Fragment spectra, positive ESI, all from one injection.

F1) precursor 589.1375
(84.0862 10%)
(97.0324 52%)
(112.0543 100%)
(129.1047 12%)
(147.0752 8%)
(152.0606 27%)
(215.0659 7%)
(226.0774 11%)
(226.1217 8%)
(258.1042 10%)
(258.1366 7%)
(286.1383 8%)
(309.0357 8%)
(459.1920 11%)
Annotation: Ion formula probably C19H26N8O12P+. Some main peaks are unassigned, so the spectrum may be mixed. RT 1.5 min.

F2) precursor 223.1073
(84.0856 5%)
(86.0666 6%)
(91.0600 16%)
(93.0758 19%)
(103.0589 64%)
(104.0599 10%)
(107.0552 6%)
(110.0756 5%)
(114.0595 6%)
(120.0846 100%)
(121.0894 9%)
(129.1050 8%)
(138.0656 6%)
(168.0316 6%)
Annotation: C11H15N2O3+; most likely C11H14N2O3 as [M+H]+. No structure assigned. Some main peaks are unassigned, so the spectrum may be mixed. RT 1.8 min.

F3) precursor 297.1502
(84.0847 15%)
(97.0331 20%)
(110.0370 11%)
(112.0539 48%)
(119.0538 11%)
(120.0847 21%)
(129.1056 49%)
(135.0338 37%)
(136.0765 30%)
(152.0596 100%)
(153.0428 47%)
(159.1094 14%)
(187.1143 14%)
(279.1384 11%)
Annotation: Low-mass fragments fit 136.0765 C8H10NO+. Commonly read as 136.0765 (tyrosine immonium), though other structures fit. Formula: undetermined. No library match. RT 1.8 min.

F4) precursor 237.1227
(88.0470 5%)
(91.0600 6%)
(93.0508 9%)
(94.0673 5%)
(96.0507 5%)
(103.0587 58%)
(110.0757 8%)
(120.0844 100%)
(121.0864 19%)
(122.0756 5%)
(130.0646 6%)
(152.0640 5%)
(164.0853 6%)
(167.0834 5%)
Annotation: C12H17N2O3+; most likely C12H16N2O3 as [M+H]+. No structure assigned. Some main peaks are unassigned, so the spectrum may be mixed. RT 1.9 min.

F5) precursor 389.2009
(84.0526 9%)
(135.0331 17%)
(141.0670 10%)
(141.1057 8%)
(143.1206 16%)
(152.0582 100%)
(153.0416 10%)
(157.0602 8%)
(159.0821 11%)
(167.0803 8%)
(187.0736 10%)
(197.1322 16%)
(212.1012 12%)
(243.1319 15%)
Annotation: C16H29N4O7+; most likely C16H28N4O7 as [M+H]+. No structure assigned. A better scan would help confirm this. RT 2.2 min.
Peaks:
m/z 141.0670 C6H9N2O2+
m/z 152.0582 C7H8N2O2+•
m/z 153.0416 C5H5N4O2+
m/z 157.0602 C6H9N2O3+
m/z 243.1319 C6H19N4O6+

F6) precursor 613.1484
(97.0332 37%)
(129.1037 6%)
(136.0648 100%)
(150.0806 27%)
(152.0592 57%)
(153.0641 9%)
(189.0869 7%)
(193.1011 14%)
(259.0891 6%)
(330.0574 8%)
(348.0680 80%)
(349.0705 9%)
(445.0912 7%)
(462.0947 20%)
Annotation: C20H26N10O11P+; most likely C20H25N10O11P as [M+H]+. No structure assigned. Likely class: Purine nucleotides. RT 2.2 min.
Structure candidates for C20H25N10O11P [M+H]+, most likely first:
Nc1nc2c(ncn2C2OC(CO)C(OP(=O)(O)OCC3OC(n4cnc5c(N)ncnc54)C(O)C3O)C2O)c(=O)[nH]1: 14%
Nc1nc2c(ncn2C2OC(CO)C(O)C2OP(=O)(O)OCC2OC(n3cnc4c(N)ncnc43)C(O)C2O)c(=O)[nH]1: 10%
Nc1nc2c(ncn2C2OC(COP(=O)(O)OC3C(CO)OC(n4cnc5c(N)ncnc54)C3O)C(O)C2O)c(=O)[nH]1: 8%
not listed: 68%

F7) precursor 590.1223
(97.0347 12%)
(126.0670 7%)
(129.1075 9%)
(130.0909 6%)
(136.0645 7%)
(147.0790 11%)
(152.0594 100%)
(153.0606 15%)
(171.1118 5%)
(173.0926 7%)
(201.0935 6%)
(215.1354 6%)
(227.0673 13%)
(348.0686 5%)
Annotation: Tentatively Nc1nc2c(ncn2C2OC(CO)C(OP(=O)(O)OCC3OC(n4ccc(=O)[nH]c4=O)C(O)C3O)C2O)c(=O)[nH]1 or a related isomer (C19H24N7O13P, [M+H]+). Likely class: Purine nucleotides. RT 2.3 min.
Peaks:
m/z 173.0926 C7H13N2O3+
Structure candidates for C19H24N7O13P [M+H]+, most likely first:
Nc1nc2c(ncn2C2OC(CO)C(OP(=O)(O)OCC3OC(n4ccc(=O)[nH]c4=O)C(O)C3O)C2O)c(=O)[nH]1: 21%
N=c1nc(O)c2ncn(C3OC(COP(=O)(O)OC4C(O)C(CO)OC4n4ccc(O)nc4=O)C(O)C3O)c2[nH]1: 13%
Nc1nc2c(ncn2C2OC(COP(=O)(O)OC3C(CO)OC(n4ccc(=O)[nH]c4=O)C3O)C(O)C2O)c(=O)[nH]1: 11%
Nc1nc2c(ncn2C2OC(CO)C(OP(=O)(O)OC3C(CO)OC(n4ccc(=O)[nH]c4=O)C3O)C2O)c(=O)[nH]1: 4%
Nc1nc2c(ncn2C2OC(CO)C(O)C2OP(=O)(O)OC2C(CO)OC(n3ccc(=O)[nH]c3=O)C2O)c(=O)[nH]1: 4%
not listed: 47%

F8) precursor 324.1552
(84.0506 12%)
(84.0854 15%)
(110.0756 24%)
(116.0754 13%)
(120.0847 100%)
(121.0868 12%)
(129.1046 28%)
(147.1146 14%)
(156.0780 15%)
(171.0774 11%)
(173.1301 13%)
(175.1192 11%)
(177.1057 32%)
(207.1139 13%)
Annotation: Formula: undetermined. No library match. RT 2.3 min.

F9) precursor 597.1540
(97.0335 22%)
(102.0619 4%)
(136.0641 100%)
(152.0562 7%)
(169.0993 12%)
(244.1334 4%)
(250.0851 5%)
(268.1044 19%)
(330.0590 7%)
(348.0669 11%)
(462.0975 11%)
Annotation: Tentatively Nc1ncnc2c1ncn2C1OC(COP(=O)(O)OC2C(CO)OC(n3cnc4c(N)ncnc43)C2O)C(O)C1O or a related isomer (C20H25N10O10P, [M+H]+). RT 2.3 min.
Peaks:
m/z 169.0993 C6H18O3P+
Structure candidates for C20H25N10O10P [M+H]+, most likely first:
Nc1ncnc2c1ncn2C1OC(COP(=O)(O)OC2C(CO)OC(n3cnc4c(N)ncnc43)C2O)C(O)C1O: 23%
Nc1ncnc2c1ncn2C1OC(CO)C(OP(=O)(O)OC2C(CO)OC(n3cnc4c(N)ncnc43)C2O)C1O: 11%
Nc1ncnc2c1ncn2C1OC(COP(=O)(O)OC2C(O)C(CO)OC2n2cnc3c(N)ncnc32)C(O)C1O: 8%
Nc1ncnc2c1ncn2C1OC(COP(=O)(O)OCC2OC(n3cnc4c(N)ncnc43)C(O)C2O)C(O)C1O: 6%
not listed: 52%

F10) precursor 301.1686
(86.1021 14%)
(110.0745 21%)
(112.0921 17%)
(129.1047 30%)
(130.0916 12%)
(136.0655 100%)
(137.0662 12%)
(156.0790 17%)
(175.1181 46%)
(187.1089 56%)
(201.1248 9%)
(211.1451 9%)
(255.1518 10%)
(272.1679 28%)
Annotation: Formula: undetermined. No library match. RT 2.4 min.

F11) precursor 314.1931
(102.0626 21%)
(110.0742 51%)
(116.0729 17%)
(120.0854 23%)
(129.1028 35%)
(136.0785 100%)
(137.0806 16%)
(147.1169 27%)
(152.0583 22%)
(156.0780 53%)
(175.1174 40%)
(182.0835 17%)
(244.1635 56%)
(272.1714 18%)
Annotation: Low-mass fragments fit 147.1169 C11H15+. Formula: undetermined. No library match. RT 2.4 min.

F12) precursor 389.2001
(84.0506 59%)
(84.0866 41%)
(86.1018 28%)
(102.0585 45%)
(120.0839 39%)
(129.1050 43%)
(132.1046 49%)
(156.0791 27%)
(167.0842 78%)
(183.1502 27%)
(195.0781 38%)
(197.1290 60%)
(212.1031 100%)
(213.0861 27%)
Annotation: Ion formula probably C16H29N4O7+. RT 2.4 min.

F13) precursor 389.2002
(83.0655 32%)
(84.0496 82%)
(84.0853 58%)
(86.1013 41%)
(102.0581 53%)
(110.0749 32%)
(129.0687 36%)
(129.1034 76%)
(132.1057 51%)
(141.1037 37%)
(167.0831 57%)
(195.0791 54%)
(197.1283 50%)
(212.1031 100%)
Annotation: Ion formula probably C16H29N4O7+. RT 2.4 min.

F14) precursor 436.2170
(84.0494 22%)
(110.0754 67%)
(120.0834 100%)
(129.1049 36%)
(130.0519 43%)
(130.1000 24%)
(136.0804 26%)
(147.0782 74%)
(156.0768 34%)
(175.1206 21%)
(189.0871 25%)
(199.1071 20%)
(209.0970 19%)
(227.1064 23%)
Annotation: Ion formula probably C18H31N5NaO6+. Another ion of the same compound would help confirm this. RT 2.5 min.
Peaks:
m/z 130.0519 C8H6N2+•
m/z 147.0782 C8H12NaO+
m/z 156.0768 C6H10N3O2+
m/z 175.1206 C9H16N2Na+
m/z 189.0871 C7H13N2O4+
m/z 209.0970 C15H13O+
m/z 227.1064 C15H15O2+

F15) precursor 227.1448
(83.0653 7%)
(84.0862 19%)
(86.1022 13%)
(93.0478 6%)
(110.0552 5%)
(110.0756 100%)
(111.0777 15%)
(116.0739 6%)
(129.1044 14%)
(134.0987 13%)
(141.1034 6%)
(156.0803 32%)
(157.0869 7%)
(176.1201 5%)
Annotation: Formula: undetermined. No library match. RT 2.6 min.

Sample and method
Sample origin: Mus musculus
Instrument: maXis 4G
Sample: extract: methanol-water (7:3); material: duodenum; treatment: taurocholic acid gavage
Title: Bile acids gavage experiment
